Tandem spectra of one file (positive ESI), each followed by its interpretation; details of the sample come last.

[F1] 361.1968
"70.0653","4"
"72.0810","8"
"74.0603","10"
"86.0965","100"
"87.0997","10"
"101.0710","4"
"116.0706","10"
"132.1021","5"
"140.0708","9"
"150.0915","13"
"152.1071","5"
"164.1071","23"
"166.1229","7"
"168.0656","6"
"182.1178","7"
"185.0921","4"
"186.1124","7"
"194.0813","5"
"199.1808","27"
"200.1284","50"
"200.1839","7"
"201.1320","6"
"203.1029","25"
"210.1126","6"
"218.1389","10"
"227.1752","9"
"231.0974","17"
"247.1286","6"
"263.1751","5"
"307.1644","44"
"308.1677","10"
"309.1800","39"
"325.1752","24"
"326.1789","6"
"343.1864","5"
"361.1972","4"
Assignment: C16H29N2O7+; most likely C16H28N2O7 as [M+H]+. No structure assigned. Class: Carboxylic acids and derivatives. Estimated probability 0.86. Retention time: 80 s.
Peak formulas, by exact mass: m/z 70.0653 C4H8N+; m/z 72.0810 C4H10N+; m/z 74.0603 C3H8NO+; m/z 86.0965 C5H12N+; m/z 101.0710 C4H9N2O+; m/z 116.0706 C5H10NO2+; m/z 132.1021 C6H14NO2+; m/z 140.0708 C7H10NO2+; m/z 150.0915 C9H12NO+; m/z 152.1071 C9H14NO+; m/z 164.1071 C10H14NO+; m/z 166.1229 C10H16NO+; m/z 168.0656 C8H10NO3+; m/z 182.1178 C10H16NO2+; m/z 185.0921 C8H13N2O3+; m/z 186.1124 C9H16NO3+; m/z 194.0813 C10H12NO3+; m/z 199.1808 C11H23N2O+; m/z 200.1284 C10H18NO3+; m/z 203.1029 C8H15N2O4+; m/z 210.1126 C11H16NO3+; m/z 218.1389 C10H20NO4+; m/z 227.1752 C12H23N2O2+; m/z 231.0974 C9H15N2O5+; m/z 247.1286 C10H19N2O5+; m/z 263.1751 C15H23N2O2+ (loss of CH6O5); m/z 307.1644 C16H23N2O4+ (loss of 3 H2O); m/z 325.1752 C16H25N2O5+ (loss of 2 H2O); m/z 343.1864 C16H27N2O6+ (loss of H2O); m/z 361.1972 precursor

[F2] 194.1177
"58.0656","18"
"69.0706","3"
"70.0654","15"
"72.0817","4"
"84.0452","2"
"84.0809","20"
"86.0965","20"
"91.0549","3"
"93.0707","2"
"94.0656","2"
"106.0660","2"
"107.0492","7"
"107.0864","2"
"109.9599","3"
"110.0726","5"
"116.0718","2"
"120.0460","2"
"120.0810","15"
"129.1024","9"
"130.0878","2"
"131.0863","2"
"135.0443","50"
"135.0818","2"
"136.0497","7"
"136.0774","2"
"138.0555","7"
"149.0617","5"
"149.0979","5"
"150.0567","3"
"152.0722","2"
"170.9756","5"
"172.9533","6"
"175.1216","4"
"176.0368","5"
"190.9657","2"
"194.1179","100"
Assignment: C11H16NO2+; most likely C11H15NO2 as [M+H]+. No structure assigned. Estimated probability 0.80. Retention time: 81 s.
Peak formulas, by exact mass: m/z 58.0656 C3H8N+; m/z 69.0706 C5H9+; m/z 70.0654 C4H8N+; m/z 72.0817 C4H10N+; m/z 84.0809 C5H10N+; m/z 86.0965 C5H12N+; m/z 91.0549 C7H7+; m/z 107.0492 C7H7O+ (loss of C4H9NO); m/z 120.0810 C8H10N+ (loss of C3H6O2); m/z 135.0443 C8H7O2+ (loss of C3H9N); m/z 138.0555 C7H8NO2+ (loss of C4H8); m/z 194.1179 precursor

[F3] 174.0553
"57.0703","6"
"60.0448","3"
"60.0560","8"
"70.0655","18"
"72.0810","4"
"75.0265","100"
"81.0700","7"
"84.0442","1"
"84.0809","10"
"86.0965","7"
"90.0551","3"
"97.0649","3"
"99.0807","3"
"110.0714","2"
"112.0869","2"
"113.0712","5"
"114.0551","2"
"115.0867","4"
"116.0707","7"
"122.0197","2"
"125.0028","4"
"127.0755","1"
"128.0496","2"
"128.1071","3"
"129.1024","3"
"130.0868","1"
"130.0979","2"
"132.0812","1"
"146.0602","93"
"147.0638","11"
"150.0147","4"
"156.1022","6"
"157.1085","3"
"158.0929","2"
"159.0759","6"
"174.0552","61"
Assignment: C10H8NO2+; most likely C10H7NO2 as [M+H]+. No structure assigned. Retention time: 81 s.

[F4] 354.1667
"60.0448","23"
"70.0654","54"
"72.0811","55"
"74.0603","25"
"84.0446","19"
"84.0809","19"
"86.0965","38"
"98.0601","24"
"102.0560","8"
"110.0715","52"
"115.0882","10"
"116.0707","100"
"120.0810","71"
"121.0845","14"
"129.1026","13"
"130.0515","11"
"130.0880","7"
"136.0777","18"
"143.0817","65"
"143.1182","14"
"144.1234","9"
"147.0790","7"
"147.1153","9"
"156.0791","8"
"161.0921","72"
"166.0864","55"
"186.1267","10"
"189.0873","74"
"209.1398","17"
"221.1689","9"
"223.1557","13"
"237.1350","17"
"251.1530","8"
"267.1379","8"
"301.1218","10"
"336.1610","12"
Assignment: Likely Ser-Thr-Phe, CC(O)C(NC(=O)C(N)CO)C(=O)NC(Cc1ccccc1)C(=O)O or a close isomer (C16H23N3O6, [M+H]+). Class: Polypeptides. Estimated probability 0.73. Retention time: 82 s.
Peak formulas, by exact mass: m/z 60.0448 C2H6NO+; m/z 70.0654 C4H8N+; m/z 72.0811 C4H10N+; m/z 74.0603 C3H8NO+; m/z 84.0446 C4H6NO+; m/z 84.0809 C5H10N+; m/z 86.0965 C5H12N+; m/z 98.0601 C5H8NO+; m/z 102.0560 C4H8NO2+; m/z 110.0715 C5H8N3+; m/z 116.0707 C5H10NO2+; m/z 120.0810 C8H10N+; m/z 129.1026 C6H13N2O+; m/z 143.0817 C6H11N2O2+; m/z 143.1182 C7H15N2O+; m/z 161.0921 C6H13N2O3+; m/z 166.0864 C9H12NO2+; m/z 186.1267 C13H16N+; m/z 189.0873 C7H13N2O4+; m/z 237.1350 C10H21O6+
Candidates for C16H23N3O6 [M+H]+, with the chance of each: Ser-Thr-Phe, CC(O)C(NC(=O)C(N)CO)C(=O)NC(Cc1ccccc1)C(=O)O 0.73; other 0.27

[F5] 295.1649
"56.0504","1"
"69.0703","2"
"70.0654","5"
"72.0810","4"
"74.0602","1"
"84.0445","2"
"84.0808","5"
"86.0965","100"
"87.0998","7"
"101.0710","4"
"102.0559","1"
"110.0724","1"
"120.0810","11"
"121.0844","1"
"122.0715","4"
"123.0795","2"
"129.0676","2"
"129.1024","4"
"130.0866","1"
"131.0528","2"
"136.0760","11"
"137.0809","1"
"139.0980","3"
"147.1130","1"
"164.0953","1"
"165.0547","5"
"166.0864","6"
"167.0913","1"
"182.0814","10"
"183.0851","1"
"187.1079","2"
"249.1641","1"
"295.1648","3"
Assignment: [M+H]+ of C15H22N2O4; a weak lead is H-Leu-Tyr-OH, CC(C)CC(N)C(=O)NC(Cc1ccc(O)cc1)C(=O)O or something close to it. Class: Carboxylic acids and derivatives. Estimated probability 0.54. Retention time: 82 s.
Peak formulas, by exact mass: m/z 70.0654 C4H8N+; m/z 72.0810 C4H10N+; m/z 84.0808 C5H10N+; m/z 86.0965 C5H12N+; m/z 120.0810 C8H10N+; m/z 136.0760 C8H10NO+; m/z 165.0547 C9H9O3+; m/z 166.0864 C9H12NO2+; m/z 182.0814 C9H12NO3+; m/z 295.1648 precursor
Candidates for C15H22N2O4 [M+H]+, with the chance of each: H-Leu-Tyr-OH, CC(C)CC(N)C(=O)NC(Cc1ccc(O)cc1)C(=O)O 0.54; Ile-Tyr, CCC(C)C(N)C(=O)NC(Cc1ccc(O)cc1)C(=O)O 0.11; other 0.35

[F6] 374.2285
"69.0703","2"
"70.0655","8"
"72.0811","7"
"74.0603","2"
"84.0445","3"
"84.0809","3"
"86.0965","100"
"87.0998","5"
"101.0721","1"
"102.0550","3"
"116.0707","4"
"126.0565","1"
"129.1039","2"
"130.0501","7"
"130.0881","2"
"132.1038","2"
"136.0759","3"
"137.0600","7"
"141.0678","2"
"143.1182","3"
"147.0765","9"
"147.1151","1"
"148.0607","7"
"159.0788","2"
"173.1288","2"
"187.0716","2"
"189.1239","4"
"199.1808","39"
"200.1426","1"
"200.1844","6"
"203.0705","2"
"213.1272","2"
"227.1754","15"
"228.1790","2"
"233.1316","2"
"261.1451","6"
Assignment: [M+H]+ of C17H31N3O6; a weak lead is Ile-Ile-Glu, CCC(C)C(N)C(=O)NC(C(=O)NC(CCC(=O)O)C(=O)O)C(C)CC or something close to it. Estimated probability 0.51. Retention time: 82 s.
Peak formulas, by exact mass: m/z 70.0655 C4H8N+; m/z 72.0811 C4H10N+; m/z 86.0965 C5H12N+; m/z 130.0501 C5H8NO3+; m/z 137.0600 C8H9O2+; m/z 147.0765 C5H11N2O3+; m/z 148.0607 C5H10NO4+; m/z 189.1239 C8H17N2O3+; m/z 199.1808 C11H23N2O+; m/z 227.1754 C12H23N2O2+; m/z 261.1451 C11H21N2O5+
Candidates for C17H31N3O6 [M+H]+, with the chance of each: Ile-Ile-Glu, CCC(C)C(N)C(=O)NC(C(=O)NC(CCC(=O)O)C(=O)O)C(C)CC 0.16; Leu-Leu-Glu, CC(C)CC(N)C(=O)NC(CC(C)C)C(=O)NC(CCC(=O)O)C(=O)O 0.10; Ile-Leu-Glu, CCC(C)C(N)C(=O)NC(CC(C)C)C(=O)NC(CCC(=O)O)C(=O)O 0.07; Leu-Ile-Glu, CCC(C)C(NC(=O)C(N)CC(C)C)C(=O)NC(CCC(=O)O)C(=O)O 0.05; other 0.62

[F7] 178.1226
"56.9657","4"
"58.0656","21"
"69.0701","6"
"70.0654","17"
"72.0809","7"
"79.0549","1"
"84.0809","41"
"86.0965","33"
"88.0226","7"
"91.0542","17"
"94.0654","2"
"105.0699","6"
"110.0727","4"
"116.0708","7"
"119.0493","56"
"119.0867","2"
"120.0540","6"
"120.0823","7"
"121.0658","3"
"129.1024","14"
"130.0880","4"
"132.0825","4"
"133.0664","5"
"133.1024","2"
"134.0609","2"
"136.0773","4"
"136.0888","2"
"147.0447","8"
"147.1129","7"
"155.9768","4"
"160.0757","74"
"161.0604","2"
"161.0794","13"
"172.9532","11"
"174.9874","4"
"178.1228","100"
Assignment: Composition C11H16NO+; not identified further. Estimated probability 0.99. Retention time: 84 s.
Peak formulas, by exact mass: m/z 58.0656 C3H8N+; m/z 69.0701 C5H9+; m/z 70.0654 C4H8N+; m/z 72.0809 C4H10N+; m/z 84.0809 C5H10N+ (loss of C6H6O); m/z 86.0965 C5H12N+ (loss of C6H4O); m/z 91.0542 C7H7+ (loss of C4H9NO); m/z 105.0699 C8H9+ (loss of C3H7NO); m/z 119.0493 C8H7O+ (loss of C3H9N); m/z 121.0658 C8H9O+ (loss of C3H7N); m/z 178.1228 precursor
Candidates for C11H16NO [M]+, with the chance of each: (2-formylphenyl)methyl-trimethylazanium, C[N+](C)(C)Cc1ccccc1C=O 0.28; (3-formylphenyl)methyl-trimethylazanium, C[N+](C)(C)Cc1cccc(C=O)c1 0.22; trimethyl(phenacyl)azanium, C[N+](C)(C)CC(=O)c1ccccc1 0.10; other 0.40

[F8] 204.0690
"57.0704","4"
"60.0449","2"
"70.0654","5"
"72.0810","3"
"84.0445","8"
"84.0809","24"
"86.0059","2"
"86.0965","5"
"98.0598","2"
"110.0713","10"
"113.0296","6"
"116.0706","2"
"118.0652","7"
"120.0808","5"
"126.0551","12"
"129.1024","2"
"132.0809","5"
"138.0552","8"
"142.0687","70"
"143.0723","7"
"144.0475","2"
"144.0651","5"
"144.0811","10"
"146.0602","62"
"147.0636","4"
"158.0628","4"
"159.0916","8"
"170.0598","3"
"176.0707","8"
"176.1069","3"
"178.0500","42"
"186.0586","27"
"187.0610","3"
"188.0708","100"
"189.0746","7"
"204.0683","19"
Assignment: Mass differences fit H2O to 186.0586. Small ions: 86.0965 C5H12N+, 84.0809 C5H10N+, 84.0445 C4H6NO+. Retention time: 84 s.

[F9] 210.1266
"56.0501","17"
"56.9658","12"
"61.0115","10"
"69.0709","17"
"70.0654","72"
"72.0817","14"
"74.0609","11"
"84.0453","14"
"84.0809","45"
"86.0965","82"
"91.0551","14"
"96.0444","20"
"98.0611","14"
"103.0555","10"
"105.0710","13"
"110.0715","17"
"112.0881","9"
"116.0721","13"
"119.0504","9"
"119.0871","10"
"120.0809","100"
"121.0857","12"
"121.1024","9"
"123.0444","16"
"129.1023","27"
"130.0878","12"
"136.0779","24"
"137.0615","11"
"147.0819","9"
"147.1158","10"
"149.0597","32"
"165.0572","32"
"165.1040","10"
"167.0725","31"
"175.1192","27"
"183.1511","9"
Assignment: Candidate ion formulas, none certain: C15H16N+ 0.71. Top candidate: [M+H]+ of C15H15N. Under C15H16N+: main product ions: 121.1024 C9H13+, 120.0809 C8H10N+, 105.0710 C8H9+, 103.0555 C8H7+, 91.0551 C7H7+, 84.0809 C5H10N+, 72.0817 C4H10N+, 70.0654 C4H8N+, 69.0709 C5H9+, 56.0501 C3H6N+. Retention time: 84 s.

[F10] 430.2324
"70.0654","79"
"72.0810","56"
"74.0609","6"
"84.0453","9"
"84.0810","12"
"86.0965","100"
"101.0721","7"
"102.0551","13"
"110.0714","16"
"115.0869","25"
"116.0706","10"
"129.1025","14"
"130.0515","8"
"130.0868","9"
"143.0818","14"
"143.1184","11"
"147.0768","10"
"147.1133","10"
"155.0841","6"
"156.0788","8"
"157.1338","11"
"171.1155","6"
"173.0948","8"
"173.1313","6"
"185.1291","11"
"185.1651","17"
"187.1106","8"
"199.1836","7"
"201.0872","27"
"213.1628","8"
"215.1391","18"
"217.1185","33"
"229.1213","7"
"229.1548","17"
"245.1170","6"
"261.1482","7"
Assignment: Small ions: 116.0706 C5H10NO2+, 115.0869 C5H11N2O+, 102.0551 C4H8NO2+, 101.0721 C4H9N2O+, 86.0965 C5H12N+, 84.0810 C5H10N+, 84.0453 C4H6NO+, 74.0609 C3H8NO+, 72.0810 C4H10N+, 70.0654 C4H8N+. Candidate ion formulas, none certain: C23H32N3O5+ 0.21. Retention time: 85 s.

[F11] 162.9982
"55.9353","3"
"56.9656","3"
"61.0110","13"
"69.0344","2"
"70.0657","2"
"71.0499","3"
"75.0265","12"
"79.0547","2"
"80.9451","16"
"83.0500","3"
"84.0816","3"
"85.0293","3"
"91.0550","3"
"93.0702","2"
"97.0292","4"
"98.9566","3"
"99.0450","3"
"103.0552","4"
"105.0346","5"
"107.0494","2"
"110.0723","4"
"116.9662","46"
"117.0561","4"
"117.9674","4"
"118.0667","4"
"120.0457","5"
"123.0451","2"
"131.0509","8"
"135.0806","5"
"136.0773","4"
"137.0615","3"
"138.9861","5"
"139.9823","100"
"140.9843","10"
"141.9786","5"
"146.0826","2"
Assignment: Reads as inorganic or metal-containing ion. Estimated probability 0.80. Retention time: 85 s.

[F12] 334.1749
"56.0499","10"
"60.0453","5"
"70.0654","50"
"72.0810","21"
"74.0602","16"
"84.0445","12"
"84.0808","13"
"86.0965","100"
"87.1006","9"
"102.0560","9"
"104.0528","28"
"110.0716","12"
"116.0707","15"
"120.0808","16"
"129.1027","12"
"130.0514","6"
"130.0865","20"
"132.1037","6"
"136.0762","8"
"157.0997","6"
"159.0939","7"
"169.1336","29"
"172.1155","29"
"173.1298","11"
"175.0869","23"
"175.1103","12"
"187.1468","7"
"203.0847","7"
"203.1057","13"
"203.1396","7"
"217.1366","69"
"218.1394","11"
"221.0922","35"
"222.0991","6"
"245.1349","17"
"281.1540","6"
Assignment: Small ions: 120.0808 C8H10N+, 116.0707 C5H10NO2+, 102.0560 C4H8NO2+, 86.0965 C5H12N+, 84.0808 C5H10N+, 84.0445 C4H6NO+, 74.0602 C3H8NO+, 72.0810 C4H10N+, 70.0654 C4H8N+, 60.0453 C2H6NO+, 56.0499 C3H6N+. Retention time: 86 s.

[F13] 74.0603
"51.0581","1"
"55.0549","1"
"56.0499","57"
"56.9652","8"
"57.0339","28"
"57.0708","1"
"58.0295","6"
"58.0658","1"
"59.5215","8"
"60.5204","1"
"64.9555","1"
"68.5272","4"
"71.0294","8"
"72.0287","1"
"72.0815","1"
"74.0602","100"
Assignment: C3H8NO+; most likely C3H7NO as [M+H]+. No structure assigned. Estimated probability 0.99. Retention time: 86 s.
Peak formulas, by exact mass: m/z 56.0499 C3H6N+ (loss of H2O); m/z 57.0339 C3H5O+ (loss of NH3); m/z 58.0295 C2H4NO+ (loss of CH4); m/z 74.0602 precursor
Candidates for C3H7NO [M+H]+, with the chance of each: Aminoacetone, CC(=O)CN 0.13; Propanamide, CCC(N)=O 0.04; 3-Aminopropanal, NCCC=O 0.03; other 0.80

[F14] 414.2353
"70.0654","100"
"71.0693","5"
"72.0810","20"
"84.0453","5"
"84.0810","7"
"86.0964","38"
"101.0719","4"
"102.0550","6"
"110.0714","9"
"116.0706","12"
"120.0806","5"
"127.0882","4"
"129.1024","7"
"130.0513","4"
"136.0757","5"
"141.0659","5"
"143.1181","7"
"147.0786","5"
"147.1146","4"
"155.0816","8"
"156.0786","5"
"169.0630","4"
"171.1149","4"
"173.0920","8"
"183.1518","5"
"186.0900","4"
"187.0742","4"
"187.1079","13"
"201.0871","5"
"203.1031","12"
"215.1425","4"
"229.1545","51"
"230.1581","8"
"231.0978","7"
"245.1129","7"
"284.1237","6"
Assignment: C18H32N5O6+; most likely C18H31N5O6 as [M+H]+. No structure assigned. A better scan would help confirm this. Estimated probability 0.80. Retention time: 86 s.
Peak formulas, by exact mass: m/z 70.0654 C4H8N+; m/z 72.0810 C4H10N+; m/z 84.0453 C4H6NO+; m/z 84.0810 C5H10N+; m/z 86.0964 C5H12N+; m/z 102.0550 C4H8NO2+; m/z 110.0714 C5H8N3+; m/z 116.0706 C5H10NO2+; m/z 120.0806 C8H10N+; m/z 129.1024 C6H13N2O+; m/z 136.0757 C8H10NO+; m/z 141.0659 C6H9N2O2+; m/z 143.1181 C7H15N2O+; m/z 155.0816 C7H11N2O2+; m/z 173.0920 C7H13N2O3+; m/z 187.1079 C8H15N2O3+; m/z 201.0871 C8H13N2O4+; m/z 203.1031 C8H15N2O4+; m/z 229.1545 C11H21N2O3+; m/z 231.0978 C9H15N2O5+; m/z 245.1129 C10H17N2O5+; m/z 284.1237 C12H18N3O5+

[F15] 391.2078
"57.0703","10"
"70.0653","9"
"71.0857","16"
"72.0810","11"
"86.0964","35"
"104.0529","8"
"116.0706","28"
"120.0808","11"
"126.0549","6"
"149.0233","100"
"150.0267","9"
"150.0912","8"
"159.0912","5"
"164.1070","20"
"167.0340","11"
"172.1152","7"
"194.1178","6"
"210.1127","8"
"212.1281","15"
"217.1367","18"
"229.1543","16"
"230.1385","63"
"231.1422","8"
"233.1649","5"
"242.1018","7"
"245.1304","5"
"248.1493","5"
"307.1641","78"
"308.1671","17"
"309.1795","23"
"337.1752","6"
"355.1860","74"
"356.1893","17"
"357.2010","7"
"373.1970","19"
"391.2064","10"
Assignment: C17H31N2O8+; most likely C17H30N2O8 as [M+H]+. No structure assigned. Class: Carboxylic acids and derivatives. A better scan would help confirm this. Estimated probability 0.85. Retention time: 88 s.
Peak formulas, by exact mass: m/z 57.0703 C4H9+; m/z 70.0653 C4H8N+; m/z 71.0857 C5H11+; m/z 72.0810 C4H10N+; m/z 86.0964 C5H12N+; m/z 116.0706 C5H10NO2+; m/z 120.0808 C8H10N+; m/z 126.0549 C6H8NO2+; m/z 149.0233 C8H5O3+; m/z 150.0912 C9H12NO+; m/z 159.0912 C10H11N2+; m/z 164.1070 C10H14NO+; m/z 167.0340 C8H7O4+; m/z 194.1178 C11H16NO2+; m/z 210.1127 C11H16NO3+; m/z 212.1281 C11H18NO3+; m/z 229.1543 C11H21N2O3+; m/z 230.1385 C11H20NO4+; m/z 233.1649 C14H21N2O+; m/z 242.1018 C11H16NO5+; m/z 245.1304 C14H17N2O2+; m/z 248.1493 C11H22NO5+; m/z 307.1641 C16H23N2O4+ (loss of CH8O4); m/z 309.1795 C16H25N2O4+ (loss of CH6O4); m/z 337.1752 C17H25N2O5+ (loss of 3 H2O); m/z 355.1860 C17H27N2O6+ (loss of 2 H2O); m/z 373.1970 C17H29N2O7+ (loss of H2O); m/z 391.2064 precursor
Candidates for C17H30N2O8 [M+H]+, with the chance of each: CC(C)CC(NCC(=O)C(O)C(O)C(O)CO)C(=O)N1CCCC1C(=O)O (in silico) 0.12; other 0.88

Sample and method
Source: Mus musculus
Instrument: Q-Exactive
Preparation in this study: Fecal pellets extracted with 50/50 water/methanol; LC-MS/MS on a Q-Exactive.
Material: feces
Dose: 8 weeks
Treatment: intermittent hypoxia (IHH)
Latitude and longitude as deposited: 32.84 N, 117.26 W
Genotype: LDLR knockout
Extract: 50/50 water/methanol
Setting: In chamber
Medium: high-fat diet
Cage: 2
Time: collection 15
Data set: Mouse Fecal Metabolites
Accession: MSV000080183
